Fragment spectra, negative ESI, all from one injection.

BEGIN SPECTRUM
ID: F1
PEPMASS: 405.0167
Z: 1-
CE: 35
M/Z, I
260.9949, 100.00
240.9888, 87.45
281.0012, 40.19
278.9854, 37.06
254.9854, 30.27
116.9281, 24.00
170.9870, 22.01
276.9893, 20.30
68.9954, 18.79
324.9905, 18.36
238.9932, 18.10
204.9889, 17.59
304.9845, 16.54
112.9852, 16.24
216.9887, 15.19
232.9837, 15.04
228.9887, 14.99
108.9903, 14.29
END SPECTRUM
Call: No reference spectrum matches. No formula scored well. Eluted at 811 s.

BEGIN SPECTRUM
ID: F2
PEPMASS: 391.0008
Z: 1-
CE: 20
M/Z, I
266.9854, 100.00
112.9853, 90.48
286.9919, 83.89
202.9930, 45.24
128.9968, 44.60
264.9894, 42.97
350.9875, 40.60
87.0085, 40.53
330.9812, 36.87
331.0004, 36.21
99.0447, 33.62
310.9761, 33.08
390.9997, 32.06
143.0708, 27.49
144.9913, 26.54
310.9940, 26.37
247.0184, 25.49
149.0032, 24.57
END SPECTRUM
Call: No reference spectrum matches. No formula scored well. Eluted at 812 s.

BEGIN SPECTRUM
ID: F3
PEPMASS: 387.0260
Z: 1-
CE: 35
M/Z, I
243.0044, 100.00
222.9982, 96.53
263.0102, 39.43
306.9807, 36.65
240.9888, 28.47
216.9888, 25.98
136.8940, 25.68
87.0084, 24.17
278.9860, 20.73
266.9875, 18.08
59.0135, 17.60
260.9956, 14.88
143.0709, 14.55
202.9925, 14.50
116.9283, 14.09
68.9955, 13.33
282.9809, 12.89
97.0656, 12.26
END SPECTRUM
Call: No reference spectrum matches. No formula scored well. The spectrum may be mixed. Eluted at 812 s.

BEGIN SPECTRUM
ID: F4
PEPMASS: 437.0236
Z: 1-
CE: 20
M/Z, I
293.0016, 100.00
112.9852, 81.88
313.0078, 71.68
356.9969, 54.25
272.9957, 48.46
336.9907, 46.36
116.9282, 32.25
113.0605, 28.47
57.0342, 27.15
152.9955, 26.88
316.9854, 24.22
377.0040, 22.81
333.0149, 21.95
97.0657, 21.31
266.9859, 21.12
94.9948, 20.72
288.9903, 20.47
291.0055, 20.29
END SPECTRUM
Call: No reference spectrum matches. No formula scored well. The spectrum may be mixed. Eluted at 813 s.

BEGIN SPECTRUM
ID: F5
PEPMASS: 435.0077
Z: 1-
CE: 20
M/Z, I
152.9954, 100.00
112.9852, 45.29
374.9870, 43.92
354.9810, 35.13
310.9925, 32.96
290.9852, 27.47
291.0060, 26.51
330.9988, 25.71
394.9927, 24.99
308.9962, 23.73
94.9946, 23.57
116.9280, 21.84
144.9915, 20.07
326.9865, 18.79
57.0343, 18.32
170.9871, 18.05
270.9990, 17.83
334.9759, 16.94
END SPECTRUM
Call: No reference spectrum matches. No formula scored well. The spectrum may be mixed. Eluted at 814 s.

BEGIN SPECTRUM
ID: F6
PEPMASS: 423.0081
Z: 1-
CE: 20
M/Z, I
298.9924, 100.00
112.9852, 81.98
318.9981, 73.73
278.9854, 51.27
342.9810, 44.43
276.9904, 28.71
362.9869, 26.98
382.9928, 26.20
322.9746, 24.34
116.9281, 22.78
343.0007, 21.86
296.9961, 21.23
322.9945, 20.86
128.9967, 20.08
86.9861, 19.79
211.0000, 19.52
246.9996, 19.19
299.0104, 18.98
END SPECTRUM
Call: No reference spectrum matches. No formula scored well. Eluted at 814 s.

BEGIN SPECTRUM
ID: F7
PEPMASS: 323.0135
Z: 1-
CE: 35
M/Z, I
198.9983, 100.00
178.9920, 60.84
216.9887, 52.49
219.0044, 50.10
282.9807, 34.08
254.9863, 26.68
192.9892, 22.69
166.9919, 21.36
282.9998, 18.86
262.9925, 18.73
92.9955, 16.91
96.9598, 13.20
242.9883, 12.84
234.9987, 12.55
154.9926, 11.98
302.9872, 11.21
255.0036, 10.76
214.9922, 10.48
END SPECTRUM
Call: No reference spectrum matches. No formula scored well. Losses from the precursor: C2H4O2 to 262.9925. Eluted at 816 s.

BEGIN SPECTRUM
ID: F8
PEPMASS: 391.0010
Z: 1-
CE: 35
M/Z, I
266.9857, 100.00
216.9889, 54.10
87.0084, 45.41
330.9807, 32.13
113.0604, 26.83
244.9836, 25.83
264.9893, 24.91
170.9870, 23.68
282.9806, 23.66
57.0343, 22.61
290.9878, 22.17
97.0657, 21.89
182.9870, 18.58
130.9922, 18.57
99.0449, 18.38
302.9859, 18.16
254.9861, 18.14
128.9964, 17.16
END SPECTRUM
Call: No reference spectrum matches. No formula scored well. Eluted at 817 s.

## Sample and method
Sample origin: Homo sapiens
Instrument: Thermo Orbitrap Fusion Lumos Tribrid
Study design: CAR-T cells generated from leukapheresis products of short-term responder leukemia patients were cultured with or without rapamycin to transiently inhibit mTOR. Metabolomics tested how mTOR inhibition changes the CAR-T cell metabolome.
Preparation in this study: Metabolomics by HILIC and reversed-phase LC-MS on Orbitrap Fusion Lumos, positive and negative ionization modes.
Method: reversed-phase negative mode
Treatment: untreated control
Health: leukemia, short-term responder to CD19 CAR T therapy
Material: CAR-T cells
Data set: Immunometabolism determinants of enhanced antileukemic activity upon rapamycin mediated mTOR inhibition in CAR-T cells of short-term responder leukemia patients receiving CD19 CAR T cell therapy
